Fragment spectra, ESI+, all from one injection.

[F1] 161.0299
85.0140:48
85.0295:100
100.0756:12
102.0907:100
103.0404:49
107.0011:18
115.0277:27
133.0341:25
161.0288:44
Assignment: Neutral losses: CO to 133.0341. Eluted at 15 s.

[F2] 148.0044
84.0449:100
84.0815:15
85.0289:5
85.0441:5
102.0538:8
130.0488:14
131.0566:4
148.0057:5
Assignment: The ion is C2H7NNaO3S+. Another ion of the same compound would help confirm this. Some main peaks are unassigned, so the spectrum may be mixed. Eluted at 16 s.

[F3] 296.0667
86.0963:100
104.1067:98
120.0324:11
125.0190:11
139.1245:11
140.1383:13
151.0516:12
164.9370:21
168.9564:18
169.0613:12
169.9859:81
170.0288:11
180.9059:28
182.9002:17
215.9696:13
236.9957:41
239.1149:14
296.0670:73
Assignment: The ion is C8H20KNO6P+. This scan alone may not settle the call. Eluted at 17 s.

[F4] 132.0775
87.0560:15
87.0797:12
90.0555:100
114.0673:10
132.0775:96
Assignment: [M+H]+ of C4H9N3O2, probably Creatine, CN(CC(=O)O)C(=N)N. This scan alone may not settle the call. Estimated probability 0.77. Eluted at 17 s.
Chance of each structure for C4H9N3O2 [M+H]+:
Creatine, CN(CC(=O)O)C(=N)N (0.77)
something else (0.23)
Peaks:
87.0560 = C3H7N2O+ (CH3NO lost)
90.0555 = C3H8NO2+ (CH2N2 lost)
114.0673 = C4H8N3O+ (H2O lost)
132.0775 = precursor

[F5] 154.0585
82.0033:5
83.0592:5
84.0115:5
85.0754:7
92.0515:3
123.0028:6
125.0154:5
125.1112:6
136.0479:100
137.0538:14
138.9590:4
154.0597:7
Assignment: Ion formula probably C4H9N3NaO2+. Estimated probability 0.84. Eluted at 20 s.
Chance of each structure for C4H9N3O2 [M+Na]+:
Creatine, CN(CC(=O)O)C(=N)N (0.37)
triazinane-4-carboxylic acid, O=C(O)C1CCNNN1 (0.03)
something else (0.60)
Peaks:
85.0754 = C4H9N2+ (NNaO2 lost)
136.0479 = C4H7N3NaO+ (H2O lost)
154.0597 = precursor

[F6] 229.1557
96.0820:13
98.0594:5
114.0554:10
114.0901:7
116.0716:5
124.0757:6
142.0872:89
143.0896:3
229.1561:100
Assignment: Tentatively Tmap, CC(C(=O)N1CCCC1C(=O)[O-])[N+](C)(C)C (C11H21N2O3, [M]+). Estimated probability 0.69. Eluted at 22 s.
Chance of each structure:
Tmap, CC(C(=O)N1CCCC1C(=O)[O-])[N+](C)(C)C as [M]+ (0.69)
C[N+](C)(C)CCC(=O)N1CCCC1C(=O)O as [M]+ (in silico) (0.03)
something else (0.28)
Peaks:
96.0820 = C6H10N+
98.0594 = C5H8NO+
114.0554 = C5H8NO2+
114.0901 = C6H12NO+
116.0716 = C5H10NO2+
124.0757 = C7H10NO+
142.0872 = C7H12NO2+ (C4H9NO lost)
229.1561 = precursor

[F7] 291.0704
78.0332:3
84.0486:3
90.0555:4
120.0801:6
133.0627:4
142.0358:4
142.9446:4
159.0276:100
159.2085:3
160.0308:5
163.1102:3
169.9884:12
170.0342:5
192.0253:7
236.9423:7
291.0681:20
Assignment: Tentatively Inosine, O=c1nc[nH]c2c1ncn2C1OC(CO)C(O)C1O (C10H12N4O5, [M+Na]+). This scan alone may not settle the call. Estimated probability 0.69. Eluted at 25 s.
Chance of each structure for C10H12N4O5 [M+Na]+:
Inosine, O=c1nc[nH]c2c1ncn2C1OC(CO)C(O)C1O (0.69)
Allopurinol riboside, OCC1OC(n2ncc3c(O)ncnc32)C(O)C1O (0.04)
something else (0.27)
Peaks:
90.0555 = C3H8NO2+
159.0276 = C5H4N4NaO+
291.0681 = precursor

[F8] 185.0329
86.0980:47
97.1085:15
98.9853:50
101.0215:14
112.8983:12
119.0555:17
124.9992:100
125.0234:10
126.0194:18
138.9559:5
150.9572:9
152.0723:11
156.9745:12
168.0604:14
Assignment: Tentatively Glutamine, NC(=O)CCC(N)C(=O)O (C5H10N2O3, [M+K]+). Another ion of the same compound would help confirm this. Estimated probability 0.63. Eluted at 25 s.
Peaks:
98.9853 = C2H4KO2+ (C3H6N2O lost)
124.9992 = C4H6KO2+ (CH4N2O lost)

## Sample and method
Organism: Mus musculus
MS platform: maXis
Study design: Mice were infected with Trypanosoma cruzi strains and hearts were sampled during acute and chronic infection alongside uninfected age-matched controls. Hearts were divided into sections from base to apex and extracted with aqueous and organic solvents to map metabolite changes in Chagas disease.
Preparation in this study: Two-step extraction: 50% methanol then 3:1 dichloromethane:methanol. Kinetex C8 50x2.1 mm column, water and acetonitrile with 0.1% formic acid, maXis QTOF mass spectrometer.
Material: heart tissue
Health: uninfected control
Project: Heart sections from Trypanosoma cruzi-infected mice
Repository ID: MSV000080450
